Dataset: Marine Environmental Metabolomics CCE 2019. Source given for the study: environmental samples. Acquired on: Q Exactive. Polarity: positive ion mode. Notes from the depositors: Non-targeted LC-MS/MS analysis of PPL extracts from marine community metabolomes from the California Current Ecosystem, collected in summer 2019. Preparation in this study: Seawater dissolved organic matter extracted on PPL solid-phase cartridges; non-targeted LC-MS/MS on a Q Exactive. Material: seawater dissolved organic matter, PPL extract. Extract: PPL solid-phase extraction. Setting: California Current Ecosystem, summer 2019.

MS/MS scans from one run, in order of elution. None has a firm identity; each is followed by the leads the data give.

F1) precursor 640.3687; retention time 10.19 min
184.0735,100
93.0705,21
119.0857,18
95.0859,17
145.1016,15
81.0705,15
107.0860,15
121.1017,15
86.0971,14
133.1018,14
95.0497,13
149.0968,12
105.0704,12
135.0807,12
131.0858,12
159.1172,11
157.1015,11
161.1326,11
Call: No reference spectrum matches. Candidate ion formulas, none certain: C33H54NO11+, score 0.75. By mass alone: 119.0857 C9H11+, 107.0860 C8H11+, 95.0859 C7H11+, 93.0705 C7H9+, 81.0705 C6H9+.

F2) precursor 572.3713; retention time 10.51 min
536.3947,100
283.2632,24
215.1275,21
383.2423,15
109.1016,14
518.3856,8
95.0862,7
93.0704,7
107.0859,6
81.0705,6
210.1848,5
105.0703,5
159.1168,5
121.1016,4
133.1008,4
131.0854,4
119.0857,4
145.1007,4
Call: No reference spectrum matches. No confident formula. By mass alone: 109.1016 C8H13+, 107.0859 C8H11+, 95.0862 C7H11+, 93.0704 C7H9+, 81.0705 C6H9+.

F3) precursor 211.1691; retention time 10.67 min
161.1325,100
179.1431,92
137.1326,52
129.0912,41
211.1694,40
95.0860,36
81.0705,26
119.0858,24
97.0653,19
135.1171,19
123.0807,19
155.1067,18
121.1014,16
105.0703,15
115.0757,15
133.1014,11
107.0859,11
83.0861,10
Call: Tentatively the lipid FA 12:2 methyl ester (C13H22O2, [M+H]+). (p = 0.53)

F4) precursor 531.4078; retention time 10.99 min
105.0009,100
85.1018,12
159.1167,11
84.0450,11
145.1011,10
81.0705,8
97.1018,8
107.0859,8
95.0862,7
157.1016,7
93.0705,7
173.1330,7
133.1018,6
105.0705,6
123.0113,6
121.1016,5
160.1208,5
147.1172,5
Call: Fragments: 159.1167 C12H15+, 107.0859 C8H11+, 105.0009 C3H5O2S+, 97.1018 C7H13+, 85.1018 C6H13+, 81.0705 C6H9+. Tentatively Didodecyl 3,3'-sulphinylbispropionate, CCCCCCCCCCCCOC(=O)CC[S+]([O-])CCC(=O)OCCCCCCCCCCCC or a related isomer (C30H58O5S, [M+H]+). (p = 0.60).
Possible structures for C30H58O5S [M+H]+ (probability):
  Didodecyl 3,3'-sulphinylbispropionate, CCCCCCCCCCCCOC(=O)CC[S+]([O-])CCC(=O)OCCCCCCCCCCCC (0.60)
  none of these (0.40)

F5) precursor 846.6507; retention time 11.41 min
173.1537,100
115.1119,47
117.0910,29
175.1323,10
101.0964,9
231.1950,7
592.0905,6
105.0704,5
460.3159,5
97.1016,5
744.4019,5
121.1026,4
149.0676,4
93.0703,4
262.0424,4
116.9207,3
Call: Likely formula C43H88O14 ([M+NH4]+, ion C43H92NO14+). Class: Organooxygen compounds. (p = 0.82).
Possible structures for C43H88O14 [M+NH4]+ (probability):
  CCCCOCC(C)OCC(C)OCC(C)OCC(C)OCC(C)OCC(C)OCC(C)OCC(C)OCC(C)OCC(C)OCC(C)OCC(C)OCC(C)O (in silico) (0.17)
  CCCCOC(C)COC(C)COC(C)COC(C)COC(C)COC(C)COC(C)COC(C)COC(C)COC(C)COC(C)COC(C)COC(C)CO (0.09)
  none of these (0.74)

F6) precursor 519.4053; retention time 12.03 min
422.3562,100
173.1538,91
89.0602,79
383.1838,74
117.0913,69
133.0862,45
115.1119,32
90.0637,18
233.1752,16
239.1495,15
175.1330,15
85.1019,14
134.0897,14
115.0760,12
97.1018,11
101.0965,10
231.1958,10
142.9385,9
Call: Fragment formulas: 233.1752 C12H25O4+, 173.1538 C10H21O2+, 117.0913 C6H13O2+, 115.1119 C7H15O+. Best ion formula, uncertain: C32H55O5+. (p = 0.57)
